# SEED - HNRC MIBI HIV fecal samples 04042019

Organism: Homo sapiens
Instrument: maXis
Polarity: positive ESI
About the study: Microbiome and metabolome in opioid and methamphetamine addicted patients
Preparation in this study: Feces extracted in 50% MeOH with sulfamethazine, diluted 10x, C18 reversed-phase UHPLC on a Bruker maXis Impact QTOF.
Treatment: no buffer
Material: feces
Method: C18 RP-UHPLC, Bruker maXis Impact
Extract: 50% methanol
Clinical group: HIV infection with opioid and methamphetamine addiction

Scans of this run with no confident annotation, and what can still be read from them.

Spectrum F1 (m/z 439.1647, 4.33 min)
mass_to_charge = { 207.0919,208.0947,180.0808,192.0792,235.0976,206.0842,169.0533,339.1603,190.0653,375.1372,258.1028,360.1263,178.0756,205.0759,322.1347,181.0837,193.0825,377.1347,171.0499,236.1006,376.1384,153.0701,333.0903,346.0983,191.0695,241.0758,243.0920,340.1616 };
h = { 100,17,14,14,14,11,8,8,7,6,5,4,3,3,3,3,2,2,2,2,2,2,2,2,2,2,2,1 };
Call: Tentatively CC(O)CCc1nc(Cl)c(CO)n1Cc1ccc(-c2ccccc2-c2nn[nH]n2)cc1 or a related isomer (C22H23ClN6O2, [M+H]+).
Ranked candidates for C22H23ClN6O2 [M+H]+: CC(O)CCc1nc(Cl)c(CO)n1Cc1ccc(-c2ccccc2-c2nn[nH]n2)cc1, p=41%; CCCC(O)c1nc(Cl)c(CO)n1Cc1ccc(-c2ccccc2-c2nn[nH]n2)cc1, p=6%; something else, p=53%
Fragment ions: 169.0533 C8H10ClN2+; 180.0808 C13H10N+; 190.0653 C14H8N+; 192.0792 C8H15ClNO2+; 206.0842 C14H10N2+•; 207.0919 C14H11N2+; 235.0976 C14H11N4+; 258.1028 C17H12N3+; 339.1603 C22H19N4+

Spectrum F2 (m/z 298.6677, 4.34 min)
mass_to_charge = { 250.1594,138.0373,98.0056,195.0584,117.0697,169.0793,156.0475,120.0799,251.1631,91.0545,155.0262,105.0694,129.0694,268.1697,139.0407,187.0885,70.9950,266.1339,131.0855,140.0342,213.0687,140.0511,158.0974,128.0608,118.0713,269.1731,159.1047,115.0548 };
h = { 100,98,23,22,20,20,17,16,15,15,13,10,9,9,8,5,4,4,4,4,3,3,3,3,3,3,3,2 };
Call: By mass alone: 91.0545 C7H7+.

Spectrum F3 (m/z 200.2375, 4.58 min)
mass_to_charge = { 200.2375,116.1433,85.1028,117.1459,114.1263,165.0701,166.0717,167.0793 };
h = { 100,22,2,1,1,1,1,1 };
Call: The ion is C13H30N+. Class: Organonitrogen compounds. This scan alone may not settle the call.
Fragment ions: 116.1433 C7H18N+; 200.2375 C13H30N+ precursor

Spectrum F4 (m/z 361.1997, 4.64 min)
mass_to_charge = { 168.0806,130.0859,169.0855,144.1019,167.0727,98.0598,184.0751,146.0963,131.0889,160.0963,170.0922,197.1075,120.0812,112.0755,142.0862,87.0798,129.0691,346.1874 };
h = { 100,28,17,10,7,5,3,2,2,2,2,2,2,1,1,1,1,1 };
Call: By mass alone: 144.1019 C7H14NO2+, 130.0859 C6H12NO2+.

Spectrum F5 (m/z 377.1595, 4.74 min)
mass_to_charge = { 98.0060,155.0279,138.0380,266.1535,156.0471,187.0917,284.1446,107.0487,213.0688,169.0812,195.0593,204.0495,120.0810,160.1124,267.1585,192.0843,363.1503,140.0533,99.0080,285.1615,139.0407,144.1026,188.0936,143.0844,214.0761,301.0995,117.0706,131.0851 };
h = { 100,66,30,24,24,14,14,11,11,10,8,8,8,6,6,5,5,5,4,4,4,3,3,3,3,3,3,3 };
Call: By mass alone: 160.1124 C11H14N+, 120.0810 C8H10N+, 107.0487 C7H7O+.

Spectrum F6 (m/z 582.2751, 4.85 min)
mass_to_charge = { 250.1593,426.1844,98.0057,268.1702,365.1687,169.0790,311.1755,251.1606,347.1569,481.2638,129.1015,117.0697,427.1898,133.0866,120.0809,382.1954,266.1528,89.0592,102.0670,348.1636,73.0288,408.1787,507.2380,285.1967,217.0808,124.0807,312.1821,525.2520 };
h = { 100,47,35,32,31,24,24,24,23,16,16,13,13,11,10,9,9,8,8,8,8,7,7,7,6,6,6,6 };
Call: Tentatively CNC(=O)NC(C(=O)NC(Cc1ccccc1)CC(O)C(Cc1ccccc1)NC(=O)OCc1cncs1)C(C)C (C30H39N5O5S, [M+H]+). Class: Carboxylic acids and derivatives.
Ranked candidates for C30H39N5O5S [M+H]+: CNC(=O)NC(C(=O)NC(Cc1ccccc1)CC(O)C(Cc1ccccc1)NC(=O)OCc1cncs1)C(C)C, p=63%; something else, p=37%
Fragment ions: 73.0288 C3H5O2+; 98.0057 C4H4NS+; 102.0670 C3H8N3O+; 117.0697 C9H9+; 120.0809 C8H10N+; 129.1015 C6H13N2O+; 169.0790 C8H13N2S+; 250.1593 C18H20N+; 268.1702 C18H22NO+; 285.1967 C18H25N2O+; 312.1821 C17H22N5O+; 347.1569 C22H23N2S+; 348.1636 C19H26NO3S+; 365.1687 C22H25N2OS+; 382.1954 C22H28N3OS+; 408.1787 C28H26NS+; 426.1844 C23H28N3O3S+; 481.2638 C27H37N4O2S+; 525.2520 C28H37N4O4S+

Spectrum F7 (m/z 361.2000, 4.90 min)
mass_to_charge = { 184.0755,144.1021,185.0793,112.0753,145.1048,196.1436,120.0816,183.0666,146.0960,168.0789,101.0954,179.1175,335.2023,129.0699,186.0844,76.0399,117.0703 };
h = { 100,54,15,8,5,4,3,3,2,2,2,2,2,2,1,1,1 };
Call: By mass alone: 144.1021 C7H14NO2+, 112.0753 C6H10NO+.

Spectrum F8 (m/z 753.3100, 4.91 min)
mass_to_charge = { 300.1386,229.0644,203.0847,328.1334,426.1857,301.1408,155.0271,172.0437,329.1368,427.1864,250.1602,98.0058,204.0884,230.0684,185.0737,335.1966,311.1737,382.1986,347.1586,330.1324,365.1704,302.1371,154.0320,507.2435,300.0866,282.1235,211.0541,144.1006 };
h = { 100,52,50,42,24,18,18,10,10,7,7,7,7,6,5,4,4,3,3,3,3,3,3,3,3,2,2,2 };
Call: Tentatively CC(C)C(NC(=O)N(C)Cc1csc(C(C)(O)CO)n1)C(=O)NC(Cc1ccccc1)CC(O)C(Cc1ccccc1)NC(=O)OCc1cncs1 (C37H48N6O7S2, [M+H]+). Class: Carboxylic acids and derivatives.
Ranked candidates for C37H48N6O7S2 [M+H]+: CC(C)C(NC(=O)N(C)Cc1csc(C(C)(O)CO)n1)C(=O)NC(Cc1ccccc1)CC(O)C(Cc1ccccc1)NC(=O)OCc1cncs1, p=63%; CC(C)C(NC(=O)N(C)Cc1csc(C(C)(C)OO)n1)C(=O)NC(Cc1ccccc1)CC(O)C(Cc1ccccc1)NC(=O)OCc1cncs1, p=8%; something else, p=29%
Fragment ions: 98.0058 C4H4NS+; 155.0271 C6H7N2OS+; 185.0737 C8H13N2OS+

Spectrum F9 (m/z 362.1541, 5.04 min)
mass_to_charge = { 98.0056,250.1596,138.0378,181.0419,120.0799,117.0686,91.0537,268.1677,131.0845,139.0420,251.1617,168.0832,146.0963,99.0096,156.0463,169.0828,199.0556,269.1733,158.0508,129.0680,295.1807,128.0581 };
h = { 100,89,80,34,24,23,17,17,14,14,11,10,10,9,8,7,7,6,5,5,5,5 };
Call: By mass alone: 146.0963 C10H12N+, 91.0537 C7H7+. Possible markers: 91.0537 (benzyl or tropylium).

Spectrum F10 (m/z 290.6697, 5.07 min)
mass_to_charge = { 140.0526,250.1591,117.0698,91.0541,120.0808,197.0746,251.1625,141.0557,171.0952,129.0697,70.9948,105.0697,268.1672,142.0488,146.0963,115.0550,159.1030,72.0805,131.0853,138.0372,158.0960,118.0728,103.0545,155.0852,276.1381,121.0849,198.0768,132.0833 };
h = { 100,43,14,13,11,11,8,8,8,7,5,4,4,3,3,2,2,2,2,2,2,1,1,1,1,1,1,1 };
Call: Unknown.

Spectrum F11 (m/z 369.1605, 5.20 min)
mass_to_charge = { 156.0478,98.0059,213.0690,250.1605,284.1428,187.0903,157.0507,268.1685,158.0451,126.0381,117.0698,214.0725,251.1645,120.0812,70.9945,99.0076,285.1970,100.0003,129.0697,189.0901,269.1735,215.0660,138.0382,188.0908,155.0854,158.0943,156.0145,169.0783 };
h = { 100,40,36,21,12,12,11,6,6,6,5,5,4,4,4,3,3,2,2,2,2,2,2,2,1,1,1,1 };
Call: By mass alone: 158.0451 C6H8NO4+, 117.0698 C9H9+.

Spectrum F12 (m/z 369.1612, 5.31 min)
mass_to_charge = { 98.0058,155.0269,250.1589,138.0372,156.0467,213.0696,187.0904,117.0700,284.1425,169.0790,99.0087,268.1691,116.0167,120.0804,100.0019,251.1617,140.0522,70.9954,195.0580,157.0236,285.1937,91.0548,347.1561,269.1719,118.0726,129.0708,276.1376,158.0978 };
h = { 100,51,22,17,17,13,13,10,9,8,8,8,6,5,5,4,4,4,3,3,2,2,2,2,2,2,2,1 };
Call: By mass alone: 120.0804 C8H10N+, 117.0700 C9H9+.

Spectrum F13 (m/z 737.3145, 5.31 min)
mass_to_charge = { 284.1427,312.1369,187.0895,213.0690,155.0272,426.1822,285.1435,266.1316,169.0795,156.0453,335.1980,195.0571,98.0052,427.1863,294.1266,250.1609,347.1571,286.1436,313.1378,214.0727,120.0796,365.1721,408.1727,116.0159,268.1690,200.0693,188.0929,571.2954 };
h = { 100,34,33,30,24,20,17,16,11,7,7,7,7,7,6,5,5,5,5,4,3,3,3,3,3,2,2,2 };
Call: Tentatively Hydroxy Ritonavir, CC(C)C(NC(=O)N(C)Cc1csc(C(C)(C)O)n1)C(=O)NC(Cc1ccccc1)CC(O)C(Cc1ccccc1)NC(=O)OCc1cncs1 (C37H48N6O6S2, [M+H]+). Class: Carboxylic acids and derivatives.
Ranked candidates for C37H48N6O6S2 [M+H]+: Hydroxy Ritonavir, CC(C)C(NC(=O)N(C)Cc1csc(C(C)(C)O)n1)C(=O)NC(Cc1ccccc1)CC(O)C(Cc1ccccc1)NC(=O)OCc1cncs1, p=67%; something else, p=33%
Fragment ions: 98.0052 C4H4NS+; 155.0272 C6H7N2OS+; 156.0453 C10H6NO+; 169.0795 C8H13N2S+; 187.0895 C8H15N2OS+; 266.1316 C13H20N3OS+; 312.1369 C14H22N3O3S+; 335.1980 C19H23N6+

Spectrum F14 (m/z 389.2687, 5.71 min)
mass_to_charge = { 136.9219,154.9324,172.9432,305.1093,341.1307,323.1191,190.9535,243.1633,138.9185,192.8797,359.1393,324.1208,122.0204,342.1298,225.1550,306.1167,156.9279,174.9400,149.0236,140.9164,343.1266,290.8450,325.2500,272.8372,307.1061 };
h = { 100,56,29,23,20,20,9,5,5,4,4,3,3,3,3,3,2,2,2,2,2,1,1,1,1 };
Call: The ion is C24H37O4+. This scan alone may not settle the call. Much of the strong signal is not assigned to this ion.

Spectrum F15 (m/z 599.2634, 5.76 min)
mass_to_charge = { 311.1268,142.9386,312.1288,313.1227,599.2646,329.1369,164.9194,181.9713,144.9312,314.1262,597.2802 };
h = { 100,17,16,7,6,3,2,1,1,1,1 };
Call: Ranked ion formulas (unconfirmed): C28H43N2O10S+ (score 0.14, explains 73%).

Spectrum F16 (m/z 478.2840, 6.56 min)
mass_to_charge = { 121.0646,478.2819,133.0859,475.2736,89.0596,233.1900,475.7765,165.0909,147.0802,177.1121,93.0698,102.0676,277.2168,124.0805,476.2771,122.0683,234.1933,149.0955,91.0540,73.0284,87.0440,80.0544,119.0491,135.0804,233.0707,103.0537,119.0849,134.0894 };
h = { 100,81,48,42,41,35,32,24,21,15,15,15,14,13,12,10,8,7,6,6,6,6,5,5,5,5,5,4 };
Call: By mass alone: 135.0804 C9H11O+, 133.0859 C6H13O3+, 121.0646 C8H9O+, 93.0698 C7H9+, 91.0540 C7H7+, 89.0596 C4H9O2+, 87.0440 C4H7O2+, 73.0284 C3H5O2+. Possible markers: 133.0859 (polyethylene glycol unit), 89.0596 (polyethylene glycol unit).

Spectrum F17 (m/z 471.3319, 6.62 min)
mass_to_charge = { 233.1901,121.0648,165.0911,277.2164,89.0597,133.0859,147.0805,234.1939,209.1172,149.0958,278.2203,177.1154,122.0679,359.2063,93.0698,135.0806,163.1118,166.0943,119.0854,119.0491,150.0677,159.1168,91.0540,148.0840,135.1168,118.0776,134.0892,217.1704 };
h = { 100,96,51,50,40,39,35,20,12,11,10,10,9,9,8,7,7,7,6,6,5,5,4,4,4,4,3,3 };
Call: Tentatively CC(C)(C)CC(C)(C)c1ccc(OCCOCCOCCOCCOCCOCCO)cc1 (C26H46O7, [M+H]+).
Ranked candidates for C26H46O7 [M+H]+: CC(C)(C)CC(C)(C)c1ccc(OCCOCCOCCOCCOCCOCCO)cc1, p=64%; something else, p=36%
Fragment ions: 91.0540 C7H7+; 93.0698 C7H9+; 119.0491 C8H7O+; 119.0854 C9H11+; 121.0648 C8H9O+; 135.0806 C9H11O+; 147.0805 C10H11O+; 149.0958 C10H13O+; 159.1168 C12H15+; 163.1118 C11H15O+; 165.0911 C10H13O2+; 209.1172 C12H17O3+; 233.1901 C16H25O+; 277.2164 C18H29O2+; 359.2063 C18H31O7+

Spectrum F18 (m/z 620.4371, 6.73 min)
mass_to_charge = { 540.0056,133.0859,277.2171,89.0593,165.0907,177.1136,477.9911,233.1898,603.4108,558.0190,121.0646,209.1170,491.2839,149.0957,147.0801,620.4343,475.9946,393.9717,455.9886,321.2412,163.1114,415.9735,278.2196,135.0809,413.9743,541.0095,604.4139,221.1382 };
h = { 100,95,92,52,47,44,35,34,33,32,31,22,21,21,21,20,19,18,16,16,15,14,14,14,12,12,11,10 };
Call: The ion is C32H62NO10+. Class: Benzene and substituted derivatives.
Fragment ions: 89.0593 C4H9O2+; 121.0646 C8H9O+; 133.0859 C6H13O3+; 135.0809 C9H11O+; 147.0801 C10H11O+; 149.0957 C10H13O+; 163.1114 C11H15O+; 165.0907 C10H13O2+; 209.1170 C12H17O3+; 221.1382 C10H21O5+; 233.1898 C16H25O+; 277.2171 C18H29O2+; 321.2412 C20H33O3+; 491.2839 C24H43O10+; 603.4108 C32H59O10+; 620.4343 C32H62NO10+ precursor

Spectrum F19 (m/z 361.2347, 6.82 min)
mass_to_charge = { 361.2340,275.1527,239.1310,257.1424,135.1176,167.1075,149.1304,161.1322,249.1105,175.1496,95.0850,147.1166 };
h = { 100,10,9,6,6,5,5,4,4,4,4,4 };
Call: Tentative composition C20H34NaO4+. This scan alone may not settle the call.
Fragment ions: 95.0850 C7H11+; 135.1176 C10H15+; 147.1166 C11H15+; 161.1322 C12H17+; 167.1075 C10H15O2+; 249.1105 C12H18NaO4+; 361.2340 C20H34NaO4+ precursor
